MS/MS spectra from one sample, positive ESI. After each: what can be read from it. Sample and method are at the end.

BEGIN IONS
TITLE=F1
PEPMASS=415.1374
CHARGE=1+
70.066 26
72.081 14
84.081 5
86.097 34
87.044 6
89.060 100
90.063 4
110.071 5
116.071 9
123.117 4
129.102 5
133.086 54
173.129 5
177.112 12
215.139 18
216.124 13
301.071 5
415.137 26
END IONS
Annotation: Fragments with one fitting formula: 116.071 C5H10NO2+, 89.060 C4H9O2+, 87.044 C4H7O2+, 86.097 C5H12N+, 84.081 C5H10N+, 72.081 C4H10N+, 70.066 C4H8N+. Often a marker: 89.060 (polyethylene glycol unit), 86.097 (leucine or isoleucine immonium), 70.066 (proline immonium); isomers are possible. Observed at 2.1 min.

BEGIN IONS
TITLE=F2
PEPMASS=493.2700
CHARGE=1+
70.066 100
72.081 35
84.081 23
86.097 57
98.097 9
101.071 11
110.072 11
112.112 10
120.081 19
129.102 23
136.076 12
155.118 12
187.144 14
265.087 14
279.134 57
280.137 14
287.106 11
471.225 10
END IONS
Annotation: Fragments with one fitting formula: 120.081 C8H10N+, 112.112 C7H14N+, 101.071 C4H9N2O+, 98.097 C6H12N+, 86.097 C5H12N+, 84.081 C5H10N+, 72.081 C4H10N+, 70.066 C4H8N+. Often a marker: 120.081 (phenylalanine immonium), 86.097 (leucine or isoleucine immonium), 84.081 (lysine or pipecolate immonium); isomers are possible. Tentative formulas, best first: C29H37N2O5+ (92% of fragment height). Observed at 2.1 min.

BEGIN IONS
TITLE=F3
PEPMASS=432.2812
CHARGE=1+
72.081 3
86.097 12
87.044 5 C4H7O2+
89.060 100 C4H9O2+ from *CCOCCO
90.063 4
130.086 4
133.086 63 C6H13O3+ from *CCOCCOCCO
134.089 4
147.113 8
177.112 18 C8H17O4+ from *CCOCCOCCOCCO
285.075 4
415.254 13 C18H39O10+ (NH3 lost)
416.257 3
END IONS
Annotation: [M+NH4]+ of C18H38O10, probably Nonaethylene glycol, OCCOCCOCCOCCOCCOCCOCCOCCOCCO. Likely class: Organooxygen compounds. Confidence 0.86. Observed at 2.1 min.
Structure candidates for C18H38O10 [M+NH4]+, most likely first: Nonaethylene glycol, OCCOCCOCCOCCOCCOCCOCCOCCOCCO: 0.86; none of these: 0.14

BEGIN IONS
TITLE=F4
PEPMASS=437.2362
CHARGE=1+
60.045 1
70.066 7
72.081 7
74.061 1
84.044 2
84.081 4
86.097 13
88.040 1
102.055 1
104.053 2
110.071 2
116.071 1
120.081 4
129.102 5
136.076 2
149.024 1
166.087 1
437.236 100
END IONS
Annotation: Fragments with one fitting formula: 120.081 C8H10N+, 116.071 C5H10NO2+, 102.055 C4H8NO2+, 88.040 C3H6NO2+, 86.097 C5H12N+, 84.081 C5H10N+, 84.044 C4H6NO+, 74.061 C3H8NO+, 72.081 C4H10N+, 70.066 C4H8N+, 60.045 C2H6NO+. Often a marker: 120.081 (phenylalanine immonium), 86.097 (leucine or isoleucine immonium), 84.081 (lysine or pipecolate immonium); isomers are possible. Observed at 2.1 min.

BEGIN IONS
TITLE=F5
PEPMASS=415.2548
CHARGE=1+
70.065 38 C4H8N+
72.081 27 C4H10N+
84.081 9 C5H10N+
86.097 83 C5H12N+
89.060 100 C4H9O2+
116.071 7 C5H10NO2+
123.117 8 C9H15+
129.102 9 C6H13N2O+
133.086 57 C6H13O3+
173.129 9 C8H17N2O2+
177.112 15
185.165 7 C10H21N2O+
189.124 11 C8H17N2O3+
199.181 15 C11H23N2O+
203.103 7 C8H15N2O4+
215.140 28 C10H19N2O3+
216.124 22 C10H18NO4+
227.176 13 C12H23N2O2+
END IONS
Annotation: Ion formula probably C19H35N4O6+. Confidence 0.74. Observed at 2.1 min.

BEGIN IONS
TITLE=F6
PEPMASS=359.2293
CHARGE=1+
69.070 3
70.066 6 C4H8N+
86.097 79 C5H12N+
87.055 5 C3H7N2O+
87.100 4
132.102 7 C6H14NO2+
141.102 13 C7H13N2O+
155.118 22 C8H15N2O+
166.086 4
183.113 20 C9H15N2O2+
200.140 100 C9H18N3O2+
201.143 11
228.135 23 C10H18N3O3+
325.176 4
END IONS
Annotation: [M+H]+ of C16H30N4O5; a weak lead is Asn-Leu-Ile, CCC(C)C(NC(=O)C(CC(C)C)NC(=O)C(N)CC(N)=O)C(=O)O or something close to it. Confidence 0.52. Observed at 2.1 min.

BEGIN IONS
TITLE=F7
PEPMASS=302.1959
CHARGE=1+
55.055 6 C4H7+
70.066 12 C4H8N+
72.081 6 C4H10N+
84.081 12 C5H10N+
86.097 35 C5H12N+
100.076 8 C5H10NO+
101.060 11 C5H9O2+
112.076 39 C6H10NO+
120.081 8 C8H10N+
129.102 5
137.060 5 C8H9O2+
140.071 36 C7H10NO2+
143.118 5
166.123 6 C10H16NO+
184.133 10 C10H18NO2+
266.175 27 C15H24NO3+ (2 H2O lost)
267.178 5
302.196 100 C15H28NO5+ (precursor)
END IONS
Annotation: Likely formula C15H27NO5 ([M+H]+, ion C15H28NO5+). A better scan would help confirm this. Confidence 0.85. Observed at 2.1 min.

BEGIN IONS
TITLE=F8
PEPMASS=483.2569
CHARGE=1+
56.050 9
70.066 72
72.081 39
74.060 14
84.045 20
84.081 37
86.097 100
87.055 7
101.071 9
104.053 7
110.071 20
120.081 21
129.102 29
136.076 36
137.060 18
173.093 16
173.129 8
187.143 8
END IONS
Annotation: Fragments with one fitting formula: 120.081 C8H10N+, 101.071 C4H9N2O+, 87.055 C3H7N2O+, 86.097 C5H12N+, 84.081 C5H10N+, 84.045 C4H6NO+, 74.060 C3H8NO+, 72.081 C4H10N+, 70.066 C4H8N+, 56.050 C3H6N+. Often a marker: 120.081 (phenylalanine immonium), 86.097 (leucine or isoleucine immonium), 84.081 (lysine or pipecolate immonium); isomers are possible. Observed at 2.1 min.

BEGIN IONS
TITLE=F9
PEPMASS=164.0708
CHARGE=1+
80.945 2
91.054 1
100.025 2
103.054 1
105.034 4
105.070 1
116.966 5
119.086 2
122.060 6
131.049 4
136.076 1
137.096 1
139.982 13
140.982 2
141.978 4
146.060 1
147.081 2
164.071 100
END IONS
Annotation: Ion formula probably C9H10NO2+. Observed at 2.1 min.

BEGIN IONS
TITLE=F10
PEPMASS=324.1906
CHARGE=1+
70.066 4 C4H8N+
84.081 4
86.097 9 C5H12N+
120.081 4 C8H10N+
126.092 5 C7H12NO+
129.102 4
163.087 11 C9H11N2O+
166.086 3
181.097 100 C9H13N2O2+
182.101 11
324.191 5 C14H27N3NaO4+ (precursor)
END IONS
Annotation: Ion formula probably C14H27N3NaO4+. A better scan would help confirm this. Confidence 0.62. Observed at 2.2 min.

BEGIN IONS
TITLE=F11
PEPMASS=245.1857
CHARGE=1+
56.965 21
72.081 11 C4H10N+
75.027 10
81.070 7 C6H9+
86.097 100 C5H12N+
95.086 7 C7H11+
132.102 23 C6H14NO2+
145.101 7 C11H13+
163.112 7 C11H15O+ (CH10N2O2 lost)
180.102 7
180.139 15 C11H18NO+ (CH7NO2 lost)
191.107 14
198.149 13 C11H20NO2+ (CH5NO lost)
203.101 7
204.109 7
209.131 17
227.140 8
245.187 8 C12H25N2O3+ (precursor)
END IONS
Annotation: Likely formula C12H24N2O3 ([M+H]+, ion C12H25N2O3+). Confidence 0.85. Observed at 2.2 min.

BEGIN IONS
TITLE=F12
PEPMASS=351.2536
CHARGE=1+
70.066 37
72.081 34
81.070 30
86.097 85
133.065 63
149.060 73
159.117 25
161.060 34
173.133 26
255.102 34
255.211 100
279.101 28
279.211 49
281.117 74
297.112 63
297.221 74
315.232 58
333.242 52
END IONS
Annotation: Precursor loses H2O to 333.242, 2 H2O to 315.232, 3 H2O to 297.221. Fragments with one fitting formula: 173.133 C13H17+, 159.117 C12H15+, 86.097 C5H12N+, 81.070 C6H9+, 72.081 C4H10N+, 70.066 C4H8N+. Often a marker: 86.097 (leucine or isoleucine immonium), 70.066 (proline immonium); isomers are possible. Observed at 2.2 min.

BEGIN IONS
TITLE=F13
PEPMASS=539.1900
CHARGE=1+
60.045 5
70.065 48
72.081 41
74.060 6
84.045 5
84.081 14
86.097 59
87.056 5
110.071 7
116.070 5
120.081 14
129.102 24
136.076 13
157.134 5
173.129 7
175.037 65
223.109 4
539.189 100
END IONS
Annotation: Fragments with one fitting formula: 157.134 C8H17N2O+, 120.081 C8H10N+, 116.070 C5H10NO2+, 87.056 C3H7N2O+, 86.097 C5H12N+, 84.081 C5H10N+, 84.045 C4H6NO+, 74.060 C3H8NO+, 72.081 C4H10N+, 70.065 C4H8N+, 60.045 C2H6NO+. Often a marker: 120.081 (phenylalanine immonium), 86.097 (leucine or isoleucine immonium), 84.081 (lysine or pipecolate immonium); isomers are possible. Observed at 2.2 min.

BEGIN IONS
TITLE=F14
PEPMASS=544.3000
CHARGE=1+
70.066 94 C4H8N+
72.081 38 C4H10N+
74.060 16 C3H8NO+
84.044 12 C4H6NO+
84.081 15 C5H10N+
86.097 100 C5H12N+
101.071 11 C4H9N2O+
110.071 16 C5H8N3+
129.102 16 C6H13N2O+
136.076 15 C8H10NO+
143.118 12 C7H15N2O+
176.092 11 C7H14NO4+
187.108 26 C8H15N2O3+
200.140 39 C9H18N3O2+
201.124 19 C9H17N2O3+
203.103 24 C8H15N2O4+
228.135 24 C10H18N3O3+
229.155 60 C11H21N2O3+
END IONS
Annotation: Ion formula probably C24H42N5O9+. A better scan would help confirm this. Confidence 0.66. Observed at 2.2 min.

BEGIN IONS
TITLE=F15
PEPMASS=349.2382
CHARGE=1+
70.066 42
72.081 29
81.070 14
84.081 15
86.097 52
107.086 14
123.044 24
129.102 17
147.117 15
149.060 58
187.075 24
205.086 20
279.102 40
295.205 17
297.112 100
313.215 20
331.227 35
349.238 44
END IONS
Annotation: Precursor loses H2O to 331.227. Fragments with one fitting formula: 147.117 C11H15+, 107.086 C8H11+, 86.097 C5H12N+, 84.081 C5H10N+, 81.070 C6H9+, 72.081 C4H10N+, 70.066 C4H8N+. Often a marker: 86.097 (leucine or isoleucine immonium), 84.081 (lysine or pipecolate immonium), 70.066 (proline immonium); isomers are possible. Observed at 2.2 min.

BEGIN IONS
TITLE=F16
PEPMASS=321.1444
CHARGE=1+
70.066 43 C4H8N+
72.081 22 C4H10N+
84.081 23 C5H10N+
86.097 87 C5H12N+
95.086 8 C7H11+
120.081 32 C8H10N+
122.060 33 C7H8NO+
129.103 18 C6H13N2O+
136.076 87 C8H10NO+
147.113 8 C6H15N2O2+
150.055 46 C8H8NO2+
164.071 100 C9H10NO2+
165.074 9
168.066 11 C8H10NO3+
180.102 25 C10H14NO2+
182.081 79 C9H12NO3+
183.085 10
244.165 8
END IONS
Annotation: Ion formula probably C16H21N2O5+. The call may need more than this one scan. Confidence 0.68. Observed at 2.2 min.

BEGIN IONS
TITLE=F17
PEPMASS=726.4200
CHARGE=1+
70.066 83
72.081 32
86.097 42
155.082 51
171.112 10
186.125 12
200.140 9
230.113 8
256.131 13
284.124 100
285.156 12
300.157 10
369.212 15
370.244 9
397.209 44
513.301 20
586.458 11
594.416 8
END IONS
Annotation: Fragments with one fitting formula: 86.097 C5H12N+, 72.081 C4H10N+, 70.066 C4H8N+. Often a marker: 86.097 (leucine or isoleucine immonium), 70.066 (proline immonium); isomers are possible. Observed at 2.2 min.

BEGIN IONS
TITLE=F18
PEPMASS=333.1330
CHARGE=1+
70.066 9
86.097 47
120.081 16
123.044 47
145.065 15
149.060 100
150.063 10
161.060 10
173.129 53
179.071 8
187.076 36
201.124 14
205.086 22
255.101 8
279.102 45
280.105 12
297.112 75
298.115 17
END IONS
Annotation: Precursor loses 2 H2O to 297.112, 3 H2O to 279.102, C6H10O4 to 187.076. Fragments with one fitting formula: 120.081 C8H10N+, 86.097 C5H12N+, 70.066 C4H8N+. Often a marker: 120.081 (phenylalanine immonium), 86.097 (leucine or isoleucine immonium); isomers are possible. Observed at 2.2 min.

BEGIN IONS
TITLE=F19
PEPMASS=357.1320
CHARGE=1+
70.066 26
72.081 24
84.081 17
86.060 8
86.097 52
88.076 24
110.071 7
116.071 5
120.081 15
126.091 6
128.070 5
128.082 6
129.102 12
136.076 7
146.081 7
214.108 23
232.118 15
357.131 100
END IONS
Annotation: Fragments with one fitting formula: 146.081 C6H12NO3+, 120.081 C8H10N+, 116.071 C5H10NO2+, 88.076 C4H10NO+, 86.097 C5H12N+, 86.060 C4H8NO+, 84.081 C5H10N+, 72.081 C4H10N+, 70.066 C4H8N+. Often a marker: 120.081 (phenylalanine immonium), 86.097 (leucine or isoleucine immonium), 84.081 (lysine or pipecolate immonium); isomers are possible. Tentative formulas, best first: C12H25N2O8S+ (93% of fragment height). Observed at 2.2 min.

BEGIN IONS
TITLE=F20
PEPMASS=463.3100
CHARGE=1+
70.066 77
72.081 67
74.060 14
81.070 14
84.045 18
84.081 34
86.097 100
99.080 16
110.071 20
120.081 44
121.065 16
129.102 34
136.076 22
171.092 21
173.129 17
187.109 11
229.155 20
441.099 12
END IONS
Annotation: Fragments with one fitting formula: 171.092 C11H11N2+, 120.081 C8H10N+, 86.097 C5H12N+, 84.081 C5H10N+, 84.045 C4H6NO+, 81.070 C6H9+, 74.060 C3H8NO+, 72.081 C4H10N+, 70.066 C4H8N+. Often a marker: 120.081 (phenylalanine immonium), 86.097 (leucine or isoleucine immonium), 84.081 (lysine or pipecolate immonium); isomers are possible. Observed at 2.2 min.

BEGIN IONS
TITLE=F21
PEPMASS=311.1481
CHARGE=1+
56.050 4 C3H6N+
69.070 8 C5H9+
70.066 24 C4H8N+
72.081 19 C4H10N+
84.045 4 C4H6NO+
84.081 11 C5H10N+
86.097 41 C5H12N+
104.053 5
107.049 4 C7H7O+
110.071 4 C5H8N3+
116.071 4 C5H10NO2+
120.081 21 C8H10N+
129.102 14 C6H13N2O+
173.096 4
229.123 4
264.171 4
275.128 11
311.146 100 C12H19N6O4+ (precursor)
END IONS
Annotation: Ion formula probably C12H19N6O4+. The call may need more than this one scan. Confidence 0.55. Observed at 2.2 min.
Structure candidates for C6H9N3O2 [2M+H]+, most likely first: histidine, NC(Cc1c[nH]cn1)C(=O)O: 0.30; none of these: 0.70

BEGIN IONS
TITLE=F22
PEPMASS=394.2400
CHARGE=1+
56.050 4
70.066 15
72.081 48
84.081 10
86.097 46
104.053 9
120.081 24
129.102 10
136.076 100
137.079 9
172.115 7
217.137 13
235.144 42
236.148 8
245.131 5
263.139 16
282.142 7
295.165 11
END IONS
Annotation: Fragments with one fitting formula: 120.081 C8H10N+, 86.097 C5H12N+, 84.081 C5H10N+, 72.081 C4H10N+, 70.066 C4H8N+. Often a marker: 120.081 (phenylalanine immonium), 86.097 (leucine or isoleucine immonium), 70.066 (proline immonium); isomers are possible. Observed at 2.2 min.

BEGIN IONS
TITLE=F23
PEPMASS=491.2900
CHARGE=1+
70.066 100 C4H8N+
71.069 4
72.081 39 C4H10N+
84.045 4
84.081 15 C5H10N+
86.097 72 C5H12N+
89.060 8
110.071 12 C5H8N3+
116.071 4 C5H10NO2+
120.081 10 C8H10N+
129.102 19 C6H13N2O+
136.076 11 C8H10NO+
173.129 4 C8H17N2O2+
199.181 5 C11H23N2O+
215.140 11 C10H19N2O3+
263.140 8 C14H19N2O3+
279.134 51 C14H19N2O4+
280.137 11
END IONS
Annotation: Likely formula C25H38N4O6 ([M+H]+, ion C25H39N4O6+). A better scan would help confirm this. Confidence 0.71. Observed at 2.2 min.

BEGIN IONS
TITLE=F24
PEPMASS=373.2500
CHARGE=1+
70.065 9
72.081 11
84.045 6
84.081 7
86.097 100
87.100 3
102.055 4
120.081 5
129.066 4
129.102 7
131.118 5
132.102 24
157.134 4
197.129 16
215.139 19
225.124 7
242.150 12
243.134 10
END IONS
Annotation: Fragments with one fitting formula: 86.097 C5H12N+, 84.081 C5H10N+, 84.045 C4H6NO+, 72.081 C4H10N+, 70.065 C4H8N+. Often a marker: 86.097 (leucine or isoleucine immonium); isomers are possible. Tentative formulas, best first: C22H33N2O3+ (86% of fragment height). Observed at 2.2 min.

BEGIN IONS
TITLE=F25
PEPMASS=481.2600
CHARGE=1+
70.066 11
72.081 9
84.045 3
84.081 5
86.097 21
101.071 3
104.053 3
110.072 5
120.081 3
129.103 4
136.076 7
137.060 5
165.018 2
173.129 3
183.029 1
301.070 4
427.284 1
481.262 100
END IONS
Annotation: Fragments with one fitting formula: 120.081 C8H10N+, 101.071 C4H9N2O+, 86.097 C5H12N+, 84.081 C5H10N+, 84.045 C4H6NO+, 72.081 C4H10N+, 70.066 C4H8N+. Often a marker: 120.081 (phenylalanine immonium), 86.097 (leucine or isoleucine immonium), 84.081 (lysine or pipecolate immonium); isomers are possible. Observed at 2.3 min.

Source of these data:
Sample origin: Rattus norvegicus
MS platform: Q Exactive
Sample: material: feces
Project: ONR RatStudy
Tags: Sleep Deprivation
Accession: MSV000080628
